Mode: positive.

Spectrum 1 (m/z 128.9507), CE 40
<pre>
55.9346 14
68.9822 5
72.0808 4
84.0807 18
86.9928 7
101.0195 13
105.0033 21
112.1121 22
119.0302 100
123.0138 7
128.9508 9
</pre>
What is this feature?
Likely inorganic or metal-containing ion. A better scan would help confirm this. The spectrum may be mixed. Observed at 32 s.

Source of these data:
Organism or sample type: Homo sapiens
Acquired on: Thermo Q Exactive HF-X Orbitrap
Material: monocytes (cultured cells)
Method: reversed phase C18, positive mode
Treatment: beta-glucan
Run details: chromatography: Reversed phase; ACQUITY UPLC BEH C18 (100 x 2.1mm,1.7um); sample source: Cultured cells
Data set: Lactate activates trained immunity by fueling the tricarboxylic acid cycle and regulating histone lactylation
Accession: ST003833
